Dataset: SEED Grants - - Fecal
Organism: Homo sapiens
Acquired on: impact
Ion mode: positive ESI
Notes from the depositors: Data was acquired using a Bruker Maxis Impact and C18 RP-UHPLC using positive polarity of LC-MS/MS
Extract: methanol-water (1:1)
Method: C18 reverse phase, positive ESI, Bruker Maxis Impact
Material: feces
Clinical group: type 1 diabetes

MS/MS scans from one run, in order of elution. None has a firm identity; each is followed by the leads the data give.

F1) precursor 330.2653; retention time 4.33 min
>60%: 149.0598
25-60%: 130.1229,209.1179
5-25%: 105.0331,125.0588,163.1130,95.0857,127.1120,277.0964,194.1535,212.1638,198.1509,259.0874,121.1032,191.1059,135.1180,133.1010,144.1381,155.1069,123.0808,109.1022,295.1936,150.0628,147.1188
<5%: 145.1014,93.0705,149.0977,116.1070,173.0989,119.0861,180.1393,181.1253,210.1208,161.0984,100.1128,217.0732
Tentative composition C18H36NO4+. Confidence 0.66.
Peak assignments: 212.1638 C12H22NO2+; 198.1509 C11H20NO2+; 180.1393 C11H18NO+; 163.1130 C11H15O+; 161.0984 C11H13O+; 155.1069 C9H15O2+; 149.0977 C10H13O+; 149.0598 C9H9O2+; 147.1188 C11H15+; 145.1014 C11H13+; 144.1381 C8H18NO+; 135.1180 C10H15+; 133.1010 C10H13+; 130.1229 C7H16NO+; 127.1120 C8H15O+; 125.0588 C7H9O2+; 123.0808 C8H11O+; 121.1032 C9H13+; 119.0861 C9H11+; 116.1070 C6H14NO+; 109.1022 C8H13+; 105.0331 C7H5O+; 100.1128 C6H14N+; 95.0857 C7H11+; 93.0705 C7H9+

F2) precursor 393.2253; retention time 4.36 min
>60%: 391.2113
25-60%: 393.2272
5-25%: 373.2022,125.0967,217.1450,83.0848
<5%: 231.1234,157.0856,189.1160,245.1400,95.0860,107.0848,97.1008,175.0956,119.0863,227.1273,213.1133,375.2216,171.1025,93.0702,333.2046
Small ions: 83.0848 C6H11+. Formula candidates: C17H33N2O8+ (score 0.18, explains 97%); C22H33O6+ (score 0.08, explains 96%). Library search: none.

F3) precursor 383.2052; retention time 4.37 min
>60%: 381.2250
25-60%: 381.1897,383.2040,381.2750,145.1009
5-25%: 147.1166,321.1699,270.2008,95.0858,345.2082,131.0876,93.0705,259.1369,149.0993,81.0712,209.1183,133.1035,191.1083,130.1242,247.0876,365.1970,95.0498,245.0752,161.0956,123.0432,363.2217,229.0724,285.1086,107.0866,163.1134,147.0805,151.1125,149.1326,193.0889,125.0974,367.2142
Small ions: 107.0866 C8H11+, 81.0712 C6H9+. No confident formula. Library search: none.

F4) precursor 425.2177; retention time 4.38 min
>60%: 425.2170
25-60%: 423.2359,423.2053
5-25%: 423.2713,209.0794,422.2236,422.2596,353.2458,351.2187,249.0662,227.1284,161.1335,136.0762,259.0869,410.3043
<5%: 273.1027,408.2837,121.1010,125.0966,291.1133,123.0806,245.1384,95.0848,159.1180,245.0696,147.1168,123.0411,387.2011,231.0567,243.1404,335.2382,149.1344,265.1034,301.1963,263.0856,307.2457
Precursor loses C2H2O3 to 351.2187. Small ions: 149.1344 C11H17+. No confident formula. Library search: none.

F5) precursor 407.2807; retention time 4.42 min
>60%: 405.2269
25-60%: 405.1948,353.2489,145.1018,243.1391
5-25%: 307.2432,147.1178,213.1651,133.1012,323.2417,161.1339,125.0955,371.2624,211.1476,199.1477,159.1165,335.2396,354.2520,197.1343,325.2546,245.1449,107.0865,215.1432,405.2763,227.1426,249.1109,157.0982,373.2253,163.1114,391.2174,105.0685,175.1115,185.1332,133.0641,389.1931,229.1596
Ion formula C24H39O5+; adduct and structure open. Confidence 0.97.
Peak assignments: 371.2624 C24H35O3+ (2 H2O lost); 353.2489 C24H33O2+ (3 H2O lost); 335.2396 C24H31O+ (H8O4 lost); 325.2546 C23H33O+ (CH6O4 lost); 323.2417 C23H31O+ (CH8O4 lost); 307.2432 C23H31+; 249.1109 C14H17O4+; 229.1596 C16H21O+; 215.1432 C15H19O+; 213.1651 C16H21+; 211.1476 C16H19+; 199.1477 C15H19+; 197.1343 C15H17+; 185.1332 C14H17+; 175.1115 C12H15O+; 163.1114 C11H15O+; 161.1339 C12H17+; 159.1165 C12H15+; 147.1178 C11H15+; 145.1018 C11H13+; 133.1012 C10H13+; 133.0641 C9H9O+; 125.0955 C8H13O+; 107.0865 C8H11+; 105.0685 C8H9+

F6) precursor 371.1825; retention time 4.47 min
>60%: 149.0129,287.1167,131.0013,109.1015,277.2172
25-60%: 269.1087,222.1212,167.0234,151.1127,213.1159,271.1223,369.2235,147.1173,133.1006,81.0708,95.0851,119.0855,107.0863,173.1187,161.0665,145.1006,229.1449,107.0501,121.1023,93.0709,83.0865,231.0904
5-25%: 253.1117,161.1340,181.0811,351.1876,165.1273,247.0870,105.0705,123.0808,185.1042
Small ions: 121.1023 C9H13+, 93.0709 C7H9+, 83.0865 C6H11+, 81.0708 C6H9+. No confident formula. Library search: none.

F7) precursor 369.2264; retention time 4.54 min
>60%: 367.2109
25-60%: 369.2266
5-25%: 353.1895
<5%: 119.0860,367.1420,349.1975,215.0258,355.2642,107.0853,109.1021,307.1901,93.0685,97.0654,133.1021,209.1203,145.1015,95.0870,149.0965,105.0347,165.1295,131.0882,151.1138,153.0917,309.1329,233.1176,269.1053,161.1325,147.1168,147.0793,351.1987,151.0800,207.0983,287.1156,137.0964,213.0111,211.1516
Tentative composition C18H34NaO6+. Another ion of the same compound would help confirm this.

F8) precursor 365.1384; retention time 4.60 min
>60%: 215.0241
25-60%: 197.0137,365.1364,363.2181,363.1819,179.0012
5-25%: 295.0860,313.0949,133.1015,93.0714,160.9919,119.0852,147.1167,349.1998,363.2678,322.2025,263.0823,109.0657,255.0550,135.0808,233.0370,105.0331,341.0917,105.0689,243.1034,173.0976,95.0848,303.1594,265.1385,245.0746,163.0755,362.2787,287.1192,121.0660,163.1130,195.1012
Small ions: 93.0714 C7H9+. No confident formula. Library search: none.

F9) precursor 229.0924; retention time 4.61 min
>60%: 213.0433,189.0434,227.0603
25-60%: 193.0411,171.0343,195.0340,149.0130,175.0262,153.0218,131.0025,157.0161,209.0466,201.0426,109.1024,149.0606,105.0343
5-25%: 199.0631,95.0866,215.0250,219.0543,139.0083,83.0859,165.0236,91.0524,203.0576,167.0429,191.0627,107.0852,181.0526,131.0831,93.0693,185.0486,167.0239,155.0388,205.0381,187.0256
Small ions: 109.1024 C8H13+, 95.0866 C7H11+, 83.0859 C6H11+. No confident formula. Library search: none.

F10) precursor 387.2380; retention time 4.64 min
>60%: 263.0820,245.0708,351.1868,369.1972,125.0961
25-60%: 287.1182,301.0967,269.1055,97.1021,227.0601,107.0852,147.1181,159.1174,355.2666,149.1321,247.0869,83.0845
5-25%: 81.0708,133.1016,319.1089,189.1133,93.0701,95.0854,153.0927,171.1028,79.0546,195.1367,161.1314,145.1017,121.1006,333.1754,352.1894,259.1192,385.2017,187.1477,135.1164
Tentative composition C20H35O7+. A better scan would help confirm this.

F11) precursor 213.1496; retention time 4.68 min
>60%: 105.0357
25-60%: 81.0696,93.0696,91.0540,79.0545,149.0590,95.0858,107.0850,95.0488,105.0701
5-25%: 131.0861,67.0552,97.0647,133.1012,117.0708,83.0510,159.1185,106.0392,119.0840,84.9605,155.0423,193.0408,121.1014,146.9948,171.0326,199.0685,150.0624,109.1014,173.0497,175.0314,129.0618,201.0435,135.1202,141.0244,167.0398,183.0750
Ion formula C12H21O3+; adduct and structure open. A better scan would help confirm this. Confidence 0.97.
Peak assignments: 159.1185 C12H15+ (3 H2O lost); 133.1012 C10H13+ (C2H8O3 lost); 131.0861 C10H11+ (C2H10O3 lost); 121.1014 C9H13+ (C3H8O3 lost); 119.0840 C9H11+ (C3H10O3 lost); 117.0708 C9H9+ (C3H12O3 lost); 109.1014 C8H13+; 107.0850 C8H11+; 105.0701 C8H9+; 105.0357 C7H5O+; 97.0647 C6H9O+; 95.0858 C7H11+; 95.0488 C6H7O+; 93.0696 C7H9+; 91.0540 C7H7+; 83.0510 C5H7O+; 81.0696 C6H9+; 79.0545 C6H7+; 67.0552 C5H7+

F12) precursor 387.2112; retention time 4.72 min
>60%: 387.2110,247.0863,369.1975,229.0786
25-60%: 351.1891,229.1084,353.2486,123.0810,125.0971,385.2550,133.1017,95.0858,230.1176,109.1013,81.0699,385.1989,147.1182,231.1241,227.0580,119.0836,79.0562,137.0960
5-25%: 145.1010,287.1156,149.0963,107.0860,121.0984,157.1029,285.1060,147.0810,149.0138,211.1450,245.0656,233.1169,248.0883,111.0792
Precursor loses H2O to 369.1975, 2 H2O to 351.1891. Formula candidates: C22H28FN2O3+ (score 0.78, explains 86%); C25H27N2O2+ (score 0.20, explains 82%). Top candidate: [M+H]+ of C22H27FN2O3. Assuming C22H28FN2O3+: fragments: 369.1975 C22H26FN2O2+, 351.1891 C22H24FN2O+, 285.1060 C16H14FN2O2+, 247.0863 C13H12FN2O2+, 233.1169 C14H17O3+, 229.0786 C13H10FN2O+, 125.0971 C8H13O+, 121.0984 C4H13N2O2+, 119.0836 C4H11N2O2+, 111.0792 C7H11O+, 109.1013 C8H13+, 95.0858 C7H11+, 81.0699 C6H9+. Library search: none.

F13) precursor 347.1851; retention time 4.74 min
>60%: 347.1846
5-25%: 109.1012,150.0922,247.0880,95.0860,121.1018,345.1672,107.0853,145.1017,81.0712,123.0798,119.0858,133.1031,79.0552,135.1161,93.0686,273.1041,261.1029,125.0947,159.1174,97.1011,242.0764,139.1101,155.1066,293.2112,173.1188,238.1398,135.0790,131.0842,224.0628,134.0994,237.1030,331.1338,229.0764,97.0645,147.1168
Small ions: 97.1011 C7H13+, 81.0712 C6H9+, 79.0552 C6H7+. No confident formula. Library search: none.

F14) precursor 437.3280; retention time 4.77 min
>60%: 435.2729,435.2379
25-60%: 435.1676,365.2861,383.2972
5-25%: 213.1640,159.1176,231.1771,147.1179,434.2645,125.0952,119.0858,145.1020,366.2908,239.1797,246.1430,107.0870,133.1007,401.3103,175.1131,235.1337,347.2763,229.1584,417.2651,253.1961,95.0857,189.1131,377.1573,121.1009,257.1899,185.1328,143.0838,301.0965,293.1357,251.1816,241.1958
Tentative composition C26H45O5+. Much of the strong signal is not assigned to this ion.

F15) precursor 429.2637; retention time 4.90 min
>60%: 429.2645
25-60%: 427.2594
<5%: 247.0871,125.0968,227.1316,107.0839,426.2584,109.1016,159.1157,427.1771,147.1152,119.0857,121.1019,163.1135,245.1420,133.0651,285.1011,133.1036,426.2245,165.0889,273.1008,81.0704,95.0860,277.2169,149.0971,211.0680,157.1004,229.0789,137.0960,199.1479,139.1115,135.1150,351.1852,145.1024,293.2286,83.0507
Ion formula C24H38NaO5+; adduct and structure open. Another ion of the same compound would help confirm this.

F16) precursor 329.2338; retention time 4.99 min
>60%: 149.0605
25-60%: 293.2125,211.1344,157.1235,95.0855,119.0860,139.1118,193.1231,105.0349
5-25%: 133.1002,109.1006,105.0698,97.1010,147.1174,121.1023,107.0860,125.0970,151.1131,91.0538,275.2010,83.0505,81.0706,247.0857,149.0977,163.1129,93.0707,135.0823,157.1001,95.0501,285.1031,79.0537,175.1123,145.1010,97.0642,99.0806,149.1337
Tentatively the lipid FA 18:2;O3 (C18H32O5, [M+H]+). Confidence 0.57.
Peak assignments: 293.2125 C18H29O3+ (2 H2O lost); 275.2010 C18H27O2+ (3 H2O lost); 211.1344 C12H19O3+; 175.1123 C12H15O+; 163.1129 C11H15O+; 157.1235 C9H17O2+; 157.1001 C12H13+; 151.1131 C10H15O+; 149.1337 C11H17+; 149.0977 C10H13O+; 149.0605 C9H9O2+; 147.1174 C11H15+; 145.1010 C11H13+; 139.1118 C9H15O+; 135.0823 C9H11O+; 133.1002 C10H13+; 125.0970 C8H13O+; 121.1023 C9H13+; 119.0860 C9H11+; 109.1006 C8H13+; 107.0860 C8H11+; 105.0698 C8H9+; 105.0349 C7H5O+; 99.0806 C6H11O+; 97.1010 C7H13+; 97.0642 C6H9O+; 95.0855 C7H11+; 95.0501 C6H7O+; 93.0707 C7H9+; 91.0538 C7H7+; 83.0505 C5H7O+; 81.0706 C6H9+; 79.0537 C6H7+
